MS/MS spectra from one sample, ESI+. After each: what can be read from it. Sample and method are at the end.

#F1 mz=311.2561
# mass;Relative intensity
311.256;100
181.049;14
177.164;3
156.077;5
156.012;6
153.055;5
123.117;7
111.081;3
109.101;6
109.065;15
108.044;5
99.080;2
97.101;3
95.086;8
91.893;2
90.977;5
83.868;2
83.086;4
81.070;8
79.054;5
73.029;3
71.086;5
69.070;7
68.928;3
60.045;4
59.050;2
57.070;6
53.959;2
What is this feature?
Composition C17H36NaO3+; not identified further. Another ion of the same compound would help confirm this. RT 6.1 min.

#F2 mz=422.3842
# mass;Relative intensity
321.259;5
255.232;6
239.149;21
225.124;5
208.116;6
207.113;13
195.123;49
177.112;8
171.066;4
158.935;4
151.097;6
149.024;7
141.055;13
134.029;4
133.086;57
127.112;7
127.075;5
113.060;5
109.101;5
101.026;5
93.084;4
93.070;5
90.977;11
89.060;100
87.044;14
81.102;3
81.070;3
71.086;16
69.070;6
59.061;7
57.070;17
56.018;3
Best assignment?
Best ion formula, uncertain: C23H52NO5+. Estimated probability 0.51. RT 6.1 min.
Assigned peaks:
57.070 = C4H9+
69.070 = C5H9+
71.086 = C5H11+
87.044 = C4H7O2+
93.070 = C7H9+
109.101 = C8H13+
113.060 = C6H9O2+
127.075 = C7H11O2+
127.112 = C8H15O+
151.097 = C6H15O4+
195.123 = C8H19O5+

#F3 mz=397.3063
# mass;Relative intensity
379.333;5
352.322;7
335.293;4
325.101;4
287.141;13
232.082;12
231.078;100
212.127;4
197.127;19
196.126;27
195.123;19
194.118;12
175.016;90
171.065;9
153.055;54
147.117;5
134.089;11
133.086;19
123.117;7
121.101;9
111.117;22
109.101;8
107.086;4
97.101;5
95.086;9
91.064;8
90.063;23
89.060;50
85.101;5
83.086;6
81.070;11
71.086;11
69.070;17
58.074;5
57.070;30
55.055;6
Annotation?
Best ion formula, uncertain: C22H41N2O4+. This spectrum alone may not be enough to confirm it. RT 6.1 min.

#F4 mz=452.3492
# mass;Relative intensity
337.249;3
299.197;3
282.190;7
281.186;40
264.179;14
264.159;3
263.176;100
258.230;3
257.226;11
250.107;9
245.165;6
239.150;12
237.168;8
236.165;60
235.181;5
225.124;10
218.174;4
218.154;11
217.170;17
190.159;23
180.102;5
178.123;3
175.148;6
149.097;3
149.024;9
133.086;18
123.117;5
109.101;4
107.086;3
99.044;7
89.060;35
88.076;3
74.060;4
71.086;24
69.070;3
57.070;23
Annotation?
Small ions: 133.086 C6H13O3+, 99.044 C5H7O2+, 89.060 C4H9O2+, 71.086 C5H11+, 57.070 C4H9+. RT 6.2 min.

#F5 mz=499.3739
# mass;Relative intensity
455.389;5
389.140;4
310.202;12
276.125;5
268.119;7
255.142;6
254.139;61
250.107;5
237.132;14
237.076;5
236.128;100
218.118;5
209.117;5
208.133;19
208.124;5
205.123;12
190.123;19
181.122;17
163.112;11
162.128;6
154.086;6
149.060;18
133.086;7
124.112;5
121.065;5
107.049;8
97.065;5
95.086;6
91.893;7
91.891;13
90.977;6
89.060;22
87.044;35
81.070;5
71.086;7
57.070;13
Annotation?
Small ions: 163.112 C11H15O+, 162.128 C11H16N+, 154.086 C8H12NO2+, 133.086 C6H13O3+, 107.049 C7H7O+, 95.086 C7H11+, 89.060 C4H9O2+, 87.044 C4H7O2+, 71.086 C5H11+, 57.070 C4H9+. Candidate ion formulas, none certain: C27H51N2O6+, score 0.31. RT 6.2 min.

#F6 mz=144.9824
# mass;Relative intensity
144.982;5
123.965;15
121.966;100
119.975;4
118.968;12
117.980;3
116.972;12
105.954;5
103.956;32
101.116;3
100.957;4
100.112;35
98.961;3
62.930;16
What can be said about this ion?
Reads as inorganic or metal-containing ion. Estimated probability 0.80. RT 6.2 min.

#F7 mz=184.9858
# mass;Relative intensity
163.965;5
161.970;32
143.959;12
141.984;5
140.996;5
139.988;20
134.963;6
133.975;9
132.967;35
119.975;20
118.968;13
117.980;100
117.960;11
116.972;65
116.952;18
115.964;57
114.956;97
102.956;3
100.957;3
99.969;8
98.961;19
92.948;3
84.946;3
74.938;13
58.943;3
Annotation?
Reads as inorganic or metal-containing ion. Estimated probability 0.80. RT 6.2 min.

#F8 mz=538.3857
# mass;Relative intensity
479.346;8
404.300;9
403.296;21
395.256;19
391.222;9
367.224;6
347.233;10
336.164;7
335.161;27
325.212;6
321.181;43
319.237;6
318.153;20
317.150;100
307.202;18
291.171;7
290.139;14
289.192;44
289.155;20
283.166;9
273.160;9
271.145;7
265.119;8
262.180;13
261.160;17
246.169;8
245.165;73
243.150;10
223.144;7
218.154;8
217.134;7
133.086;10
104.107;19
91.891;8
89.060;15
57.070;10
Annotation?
Small ions: 133.086 C6H13O3+, 104.107 C5H14NO+, 89.060 C4H9O2+, 57.070 C4H9+. Candidate ion formulas, none certain: C29H52N3O6+, score 0.14. RT 6.2 min.

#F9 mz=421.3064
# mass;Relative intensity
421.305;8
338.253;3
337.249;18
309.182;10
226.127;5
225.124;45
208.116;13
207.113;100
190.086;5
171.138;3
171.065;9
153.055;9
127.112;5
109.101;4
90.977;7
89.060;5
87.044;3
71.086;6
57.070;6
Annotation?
Candidate ion formulas, none certain: C24H41N2O4+, score 0.75. The first would be C24H40N2O4 as [M+H]+. Under C24H41N2O4+: main product ions: 337.249 C19H33N2O3+, 309.182 C16H25N2O4+, 225.124 C11H17N2O3+, 207.113 C11H15N2O2+, 190.086 C11H12NO2+, 171.065 C8H11O4+, 153.055 C8H9O3+, 127.112 C8H15O+, 71.086 C5H11+, 57.070 C4H9+. RT 6.3 min.

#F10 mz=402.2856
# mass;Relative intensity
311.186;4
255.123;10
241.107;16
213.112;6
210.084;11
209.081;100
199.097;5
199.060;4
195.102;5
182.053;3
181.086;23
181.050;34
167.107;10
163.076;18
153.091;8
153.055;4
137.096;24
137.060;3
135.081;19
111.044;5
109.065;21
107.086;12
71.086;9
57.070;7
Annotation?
Best ion formula, uncertain: C21H40NO6+. Estimated probability 0.88. RT 6.3 min.
Assigned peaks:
57.070 = C4H9+
71.086 = C5H11+
107.086 = C8H11+
109.065 = C7H9O+
111.044 = C6H7O2+
135.081 = C9H11O+
137.096 = C9H13O+
153.091 = C9H13O2+
163.076 = C10H11O2+
167.107 = C10H15O2+
181.050 = C9H9O4+
181.086 = C10H13O3+
195.102 = C11H15O3+
199.060 = C9H11O5+
199.097 = C10H15O4+
209.081 = C11H13O4+
213.112 = C11H17O4+

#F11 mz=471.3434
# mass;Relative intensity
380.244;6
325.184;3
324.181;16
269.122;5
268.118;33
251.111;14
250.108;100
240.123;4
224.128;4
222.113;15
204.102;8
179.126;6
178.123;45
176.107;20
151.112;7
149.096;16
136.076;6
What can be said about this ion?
Best ion formula, uncertain: C28H48NaO4+. A better scan would help confirm this. Some main peaks are unassigned, so the spectrum may be mixed. RT 6.3 min.

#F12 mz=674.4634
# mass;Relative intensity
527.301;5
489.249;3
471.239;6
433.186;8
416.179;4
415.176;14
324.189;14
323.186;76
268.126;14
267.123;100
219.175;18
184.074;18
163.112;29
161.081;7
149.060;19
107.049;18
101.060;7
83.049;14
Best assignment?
Likely CC(C)(C)c1cc(CCC(=O)OCC(CO)(CO)COC(=O)CCc2cc(C(C)(C)C)c(O)c(C(C)(C)C)c2)cc(C(C)(C)C)c1O (C39H60O8, [M+NH4]+). Likely class: Benzene and substituted derivatives. Estimated probability 0.75. RT 6.3 min.
Chance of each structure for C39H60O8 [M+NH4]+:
CC(C)(C)c1cc(CCC(=O)OCC(CO)(CO)COC(=O)CCc2cc(C(C)(C)C)c(O)c(C(C)(C)C)c2)cc(C(C)(C)C)c1O: 0.75
not listed: 0.25
Assigned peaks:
83.049 = C5H7O+
101.060 = C5H9O2+
107.049 = C7H7O+ hydroxybenzyl
149.060 = C9H9O2+
161.081 = C7H13O4+
163.112 = C11H15O+
184.074 = C9H12O4+•
219.175 = C15H23O+ (*Cc1cc(C(C)(C)C)c(O)c(C(C)(C)C)c1)
267.123 = C14H19O5+
323.186 = C18H27O5+
433.186 = C23H29O8+

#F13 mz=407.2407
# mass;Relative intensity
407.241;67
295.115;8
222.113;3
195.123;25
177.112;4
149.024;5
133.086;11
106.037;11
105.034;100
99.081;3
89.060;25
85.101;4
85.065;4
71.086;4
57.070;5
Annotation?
Best ion formula, uncertain: C21H36NaO6+. Another ion of the same compound would help confirm this. Estimated probability 0.85. RT 6.3 min.
Assigned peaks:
57.070 = C4H9+
71.086 = C5H11+
85.065 = C5H9O+
105.034 = C7H5O+
149.024 = C8H5O3+
195.123 = C8H19O5+
295.115 = C13H20NaO6+
407.241 = precursor

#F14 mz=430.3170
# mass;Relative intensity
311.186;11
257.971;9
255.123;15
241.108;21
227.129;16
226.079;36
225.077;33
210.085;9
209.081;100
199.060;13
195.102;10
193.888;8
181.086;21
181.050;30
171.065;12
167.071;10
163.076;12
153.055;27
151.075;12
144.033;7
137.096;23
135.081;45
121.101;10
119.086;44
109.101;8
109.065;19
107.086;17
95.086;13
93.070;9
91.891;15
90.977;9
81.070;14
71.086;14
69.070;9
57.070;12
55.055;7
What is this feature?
Best ion formula, uncertain: C23H44NO6+. A better scan would help confirm this. Estimated probability 0.89. RT 6.3 min.
Assigned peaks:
55.055 = C4H7+
57.070 = C4H9+
69.070 = C5H9+
71.086 = C5H11+
81.070 = C6H9+
93.070 = C7H9+
95.086 = C7H11+
107.086 = C8H11+
109.065 = C7H9O+
109.101 = C8H13+
119.086 = C9H11+
121.101 = C9H13+
135.081 = C9H11O+
137.096 = C9H13O+
151.075 = C9H11O2+
153.055 = C8H9O3+
163.076 = C10H11O2+
167.071 = C9H11O3+
171.065 = C8H11O4+
181.050 = C9H9O4+
181.086 = C10H13O3+
195.102 = C11H15O3+
199.060 = C9H11O5+
209.081 = C11H13O4+
225.077 = C11H13O5+
227.129 = C12H19O4+

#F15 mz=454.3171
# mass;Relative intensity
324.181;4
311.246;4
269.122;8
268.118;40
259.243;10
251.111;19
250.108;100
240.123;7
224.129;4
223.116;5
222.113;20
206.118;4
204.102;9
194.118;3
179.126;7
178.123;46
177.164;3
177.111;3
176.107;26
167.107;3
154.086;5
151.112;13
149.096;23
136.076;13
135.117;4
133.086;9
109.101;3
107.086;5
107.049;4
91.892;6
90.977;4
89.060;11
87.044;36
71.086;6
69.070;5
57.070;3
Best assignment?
Best ion formula, uncertain: C25H44NO6+. Another ion of the same compound would help confirm this. Estimated probability 0.65. RT 6.3 min.
Assigned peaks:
69.070 = C5H9+
71.086 = C5H11+
87.044 = C4H7O2+
107.086 = C8H11+
135.117 = C10H15+
136.076 = C8H10NO+
149.096 = C10H13O+
151.112 = C10H15O+
154.086 = C8H12NO2+
176.107 = C11H14NO+
178.123 = C11H16NO+
204.102 = C12H14NO2+
206.118 = C12H16NO2+
222.113 = C12H16NO3+
224.129 = C12H18NO3+
240.123 = C12H18NO4+
259.243 = C19H31+
268.118 = C13H18NO5+

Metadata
Species: Mus musculus
Acquired on: Q Exactive
Preparation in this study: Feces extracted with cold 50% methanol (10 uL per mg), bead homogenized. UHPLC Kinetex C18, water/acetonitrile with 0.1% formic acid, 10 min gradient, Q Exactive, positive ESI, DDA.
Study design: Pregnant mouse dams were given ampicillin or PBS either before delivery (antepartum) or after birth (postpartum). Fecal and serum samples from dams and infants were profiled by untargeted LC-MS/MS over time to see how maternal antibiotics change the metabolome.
Method: C18 positive mode DDA Q Exactive
Project: Maternal Infant Mouse Antibiotics
